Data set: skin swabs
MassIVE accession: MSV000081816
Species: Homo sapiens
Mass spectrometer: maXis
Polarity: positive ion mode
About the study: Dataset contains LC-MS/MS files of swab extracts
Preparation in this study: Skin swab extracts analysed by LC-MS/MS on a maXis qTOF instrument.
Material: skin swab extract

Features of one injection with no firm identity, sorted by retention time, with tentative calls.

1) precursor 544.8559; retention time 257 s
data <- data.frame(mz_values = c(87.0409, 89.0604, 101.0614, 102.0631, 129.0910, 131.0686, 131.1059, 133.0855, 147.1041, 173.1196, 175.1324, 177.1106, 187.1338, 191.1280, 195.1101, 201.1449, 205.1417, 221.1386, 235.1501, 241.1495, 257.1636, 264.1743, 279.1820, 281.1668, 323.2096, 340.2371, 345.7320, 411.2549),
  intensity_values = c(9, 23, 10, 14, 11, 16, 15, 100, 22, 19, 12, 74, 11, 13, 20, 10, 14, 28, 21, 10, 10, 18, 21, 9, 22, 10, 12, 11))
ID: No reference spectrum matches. No formula scored well. By mass alone: 101.0614 C5H9O2+, 89.0604 C4H9O2+.

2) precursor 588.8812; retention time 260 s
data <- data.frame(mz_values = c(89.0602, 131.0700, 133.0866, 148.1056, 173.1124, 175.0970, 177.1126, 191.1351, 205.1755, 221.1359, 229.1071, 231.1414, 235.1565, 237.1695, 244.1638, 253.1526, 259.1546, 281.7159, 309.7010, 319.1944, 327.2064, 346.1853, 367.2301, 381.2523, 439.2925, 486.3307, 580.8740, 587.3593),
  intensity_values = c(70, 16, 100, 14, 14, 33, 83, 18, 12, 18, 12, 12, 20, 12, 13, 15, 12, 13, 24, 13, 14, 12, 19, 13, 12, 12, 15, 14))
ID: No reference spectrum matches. No formula scored well. By mass alone: 89.0602 C4H9O2+.

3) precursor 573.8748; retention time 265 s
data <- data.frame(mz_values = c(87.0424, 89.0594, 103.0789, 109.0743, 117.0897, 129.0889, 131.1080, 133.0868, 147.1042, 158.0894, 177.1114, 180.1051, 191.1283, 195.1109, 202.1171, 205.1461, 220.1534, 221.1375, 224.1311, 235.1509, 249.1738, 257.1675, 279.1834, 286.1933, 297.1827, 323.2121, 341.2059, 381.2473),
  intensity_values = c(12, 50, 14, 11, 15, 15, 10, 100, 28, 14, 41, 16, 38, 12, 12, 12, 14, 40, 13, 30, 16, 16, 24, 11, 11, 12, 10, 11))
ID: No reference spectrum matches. No formula scored well. By mass alone: 89.0594 C4H9O2+, 87.0424 C4H7O2+.

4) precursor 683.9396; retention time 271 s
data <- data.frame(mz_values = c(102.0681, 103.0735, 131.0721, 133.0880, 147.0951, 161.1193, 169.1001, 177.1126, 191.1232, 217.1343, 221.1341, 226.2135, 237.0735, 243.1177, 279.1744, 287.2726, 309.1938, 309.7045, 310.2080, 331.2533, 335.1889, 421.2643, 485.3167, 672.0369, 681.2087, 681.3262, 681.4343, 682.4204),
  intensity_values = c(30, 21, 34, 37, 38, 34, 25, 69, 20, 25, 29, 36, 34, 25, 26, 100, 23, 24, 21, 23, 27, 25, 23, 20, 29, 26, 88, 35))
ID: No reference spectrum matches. No formula scored well.

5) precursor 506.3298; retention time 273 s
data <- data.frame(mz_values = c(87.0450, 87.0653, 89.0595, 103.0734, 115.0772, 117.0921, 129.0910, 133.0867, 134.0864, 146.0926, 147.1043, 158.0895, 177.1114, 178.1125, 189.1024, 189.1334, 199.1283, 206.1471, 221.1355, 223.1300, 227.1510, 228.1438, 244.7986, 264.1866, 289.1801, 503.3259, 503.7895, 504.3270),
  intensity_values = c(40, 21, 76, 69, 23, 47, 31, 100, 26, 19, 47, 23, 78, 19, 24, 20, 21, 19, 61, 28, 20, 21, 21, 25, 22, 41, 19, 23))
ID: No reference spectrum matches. No formula scored well. By mass alone: 89.0595 C4H9O2+, 87.0450 C4H7O2+.

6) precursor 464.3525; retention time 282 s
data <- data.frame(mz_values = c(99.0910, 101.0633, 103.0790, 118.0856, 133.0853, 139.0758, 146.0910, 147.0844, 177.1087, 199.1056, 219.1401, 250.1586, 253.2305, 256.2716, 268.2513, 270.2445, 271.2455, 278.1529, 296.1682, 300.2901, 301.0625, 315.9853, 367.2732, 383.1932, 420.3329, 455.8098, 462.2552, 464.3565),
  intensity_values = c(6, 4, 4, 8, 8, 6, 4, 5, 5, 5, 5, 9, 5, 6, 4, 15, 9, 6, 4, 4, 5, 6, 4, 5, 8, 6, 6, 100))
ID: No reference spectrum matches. No formula scored well. By mass alone: 118.0856 C5H12NO2+, 99.0910 C5H11N2+.

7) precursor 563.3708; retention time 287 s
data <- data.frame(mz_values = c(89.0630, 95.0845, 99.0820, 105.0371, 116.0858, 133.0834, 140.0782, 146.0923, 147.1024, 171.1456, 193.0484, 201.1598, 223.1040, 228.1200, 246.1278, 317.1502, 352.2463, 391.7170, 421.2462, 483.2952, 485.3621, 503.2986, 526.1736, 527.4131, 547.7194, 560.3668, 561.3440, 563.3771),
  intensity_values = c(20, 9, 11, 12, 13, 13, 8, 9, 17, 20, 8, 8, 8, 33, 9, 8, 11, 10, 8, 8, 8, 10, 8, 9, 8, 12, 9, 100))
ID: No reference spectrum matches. No formula scored well. By mass alone: 99.0820 C6H11O+.

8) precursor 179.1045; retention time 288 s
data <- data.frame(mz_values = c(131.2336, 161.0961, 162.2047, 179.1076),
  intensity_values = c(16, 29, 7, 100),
  annotation = c(NA, "C11H13O+ (H2O lost)", NA, "C11H15O2+ (precursor)"))
ID: Ion formula probably C11H15O2+. Possibly formed in the source.

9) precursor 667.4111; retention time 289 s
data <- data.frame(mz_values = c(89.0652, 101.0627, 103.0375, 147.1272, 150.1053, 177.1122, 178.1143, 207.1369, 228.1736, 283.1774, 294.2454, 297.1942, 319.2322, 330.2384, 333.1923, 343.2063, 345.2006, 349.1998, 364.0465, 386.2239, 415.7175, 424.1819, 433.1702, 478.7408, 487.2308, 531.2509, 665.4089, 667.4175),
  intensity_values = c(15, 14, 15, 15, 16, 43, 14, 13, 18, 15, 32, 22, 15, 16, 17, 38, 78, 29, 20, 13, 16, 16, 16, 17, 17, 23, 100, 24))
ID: Ion formula probably C38H60NaO8+. A better scan would help confirm this.

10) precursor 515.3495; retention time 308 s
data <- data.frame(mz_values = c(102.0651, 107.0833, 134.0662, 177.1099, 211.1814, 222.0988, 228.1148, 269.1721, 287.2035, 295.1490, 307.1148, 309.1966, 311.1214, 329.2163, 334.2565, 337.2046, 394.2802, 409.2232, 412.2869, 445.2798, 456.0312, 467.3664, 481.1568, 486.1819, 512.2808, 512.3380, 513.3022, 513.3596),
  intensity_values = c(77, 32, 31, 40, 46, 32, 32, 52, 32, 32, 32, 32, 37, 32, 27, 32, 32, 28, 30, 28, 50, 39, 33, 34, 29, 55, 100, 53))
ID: Ion formula probably C26H52NaO8+. Another ion of the same compound would help confirm this.

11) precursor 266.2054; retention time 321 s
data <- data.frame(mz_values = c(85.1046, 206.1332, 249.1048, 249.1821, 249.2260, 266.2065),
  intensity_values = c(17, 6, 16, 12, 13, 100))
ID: Composition C14H29NNaO2+; not identified further. Another ion of the same compound would help confirm this.

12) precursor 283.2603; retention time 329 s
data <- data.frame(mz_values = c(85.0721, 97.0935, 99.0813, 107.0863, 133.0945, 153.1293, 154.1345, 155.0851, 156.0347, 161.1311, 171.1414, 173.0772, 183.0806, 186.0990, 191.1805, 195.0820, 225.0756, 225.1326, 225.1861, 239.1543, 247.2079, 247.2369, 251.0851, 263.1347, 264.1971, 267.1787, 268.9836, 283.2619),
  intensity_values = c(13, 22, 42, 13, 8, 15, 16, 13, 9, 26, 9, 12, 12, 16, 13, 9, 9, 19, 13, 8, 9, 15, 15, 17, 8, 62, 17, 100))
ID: Ion formula probably C18H35O2+. A better scan would help confirm this. Some main peaks are unassigned, so the spectrum may be mixed.

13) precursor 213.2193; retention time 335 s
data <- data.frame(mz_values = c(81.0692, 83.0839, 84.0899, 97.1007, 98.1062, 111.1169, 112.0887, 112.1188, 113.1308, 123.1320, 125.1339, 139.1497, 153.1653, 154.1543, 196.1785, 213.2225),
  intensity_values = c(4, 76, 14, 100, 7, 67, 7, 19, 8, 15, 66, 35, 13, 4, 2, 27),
  annotation = c("C6H9+ (C8H20O lost)", "C6H11+ (C8H18O lost)", NA, "C7H13+ (C7H16O lost)", NA, "C8H15+ (C6H14O lost)", NA, NA, "C8H17+ (C6H12O lost)", NA, "C9H17+ (C5H12O lost)", "C10H19+ (C4H10O lost)", "C11H21+ (C3H8O lost)", NA, NA, "C14H29O+ (precursor)"))
ID: Ion C14H29O+, likely [M+H]+ of C14H28O; structure open.

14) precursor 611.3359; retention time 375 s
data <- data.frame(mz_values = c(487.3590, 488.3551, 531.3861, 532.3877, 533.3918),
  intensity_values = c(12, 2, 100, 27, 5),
  annotation = c("C25H52NaO7+ (C2H4O4S lost)", NA, "C27H56NaO8+ (SO3 lost)", NA, NA))
ID: [M+Na]+ of C27H56O11S; a weak lead is CCCCCCCCCCCCCOCCOCCOCCOCCOCCOCCOCCOS(=O)(=O)O or something close to it. Class: Organic sulfuric acids and derivatives.
Ranked candidates for C27H56O11S [M+Na]+: CCCCCCCCCCCCCOCCOCCOCCOCCOCCOCCOCCOS(=O)(=O)O 0.60; other 0.40

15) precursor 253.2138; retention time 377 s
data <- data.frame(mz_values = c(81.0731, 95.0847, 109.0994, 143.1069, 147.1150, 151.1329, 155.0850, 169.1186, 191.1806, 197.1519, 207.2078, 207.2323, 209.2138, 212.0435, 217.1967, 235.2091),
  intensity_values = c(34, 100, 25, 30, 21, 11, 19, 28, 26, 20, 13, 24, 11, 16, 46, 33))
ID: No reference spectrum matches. No formula scored well. Neutral losses: CH2O2 to 207.2078, C4H8 to 197.1519.

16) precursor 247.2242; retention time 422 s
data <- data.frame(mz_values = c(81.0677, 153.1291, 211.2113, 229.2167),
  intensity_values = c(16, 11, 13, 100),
  annotation = c(NA, NA, NA, "C14H29O2+ (H2O lost)"))
ID: Ion formula probably C14H31O3+. Another ion of the same compound would help confirm this.

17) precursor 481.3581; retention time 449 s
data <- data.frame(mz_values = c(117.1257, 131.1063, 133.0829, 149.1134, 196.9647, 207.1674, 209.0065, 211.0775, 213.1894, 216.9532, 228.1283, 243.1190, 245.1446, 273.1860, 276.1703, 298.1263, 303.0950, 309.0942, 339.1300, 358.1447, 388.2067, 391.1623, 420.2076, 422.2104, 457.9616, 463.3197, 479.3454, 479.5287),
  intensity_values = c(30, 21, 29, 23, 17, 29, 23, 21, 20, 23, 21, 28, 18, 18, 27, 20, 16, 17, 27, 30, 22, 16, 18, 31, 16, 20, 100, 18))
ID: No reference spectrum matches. No formula scored well. By mass alone: 117.1257 C7H17O+.

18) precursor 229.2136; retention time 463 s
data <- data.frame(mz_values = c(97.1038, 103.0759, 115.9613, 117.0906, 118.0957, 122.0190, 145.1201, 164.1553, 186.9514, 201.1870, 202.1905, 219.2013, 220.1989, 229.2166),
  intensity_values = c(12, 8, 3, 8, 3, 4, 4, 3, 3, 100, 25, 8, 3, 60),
  annotation = c(NA, "C5H11O2+ (C9H18 lost)", NA, "C6H13O2+ (C8H16 lost)", NA, NA, NA, NA, NA, "C12H25O2+ (C2H4 lost)", NA, NA, NA, "C14H29O2+ (precursor)"))
ID: [M+H]+ of C14H28O2; a weak lead is Ethyl dodecanoate, CCCCCCCCCCCC(=O)OCC or something close to it. Class: Fatty Acyls.
Ranked candidates for C14H28O2 [M+H]+: Ethyl dodecanoate, CCCCCCCCCCCC(=O)OCC 0.66; other 0.34

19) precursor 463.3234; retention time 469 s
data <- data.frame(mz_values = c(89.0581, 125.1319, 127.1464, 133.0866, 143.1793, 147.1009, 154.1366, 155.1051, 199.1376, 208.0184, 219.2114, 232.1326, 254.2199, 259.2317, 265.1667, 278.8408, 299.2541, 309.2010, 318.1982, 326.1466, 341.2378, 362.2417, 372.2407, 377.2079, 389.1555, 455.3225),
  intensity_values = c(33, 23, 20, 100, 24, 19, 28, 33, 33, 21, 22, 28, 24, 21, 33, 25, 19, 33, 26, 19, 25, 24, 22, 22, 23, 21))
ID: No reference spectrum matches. No formula scored well. By mass alone: 143.1793 C10H23+, 127.1464 C9H19+, 125.1319 C9H17+, 89.0581 C4H9O2+.
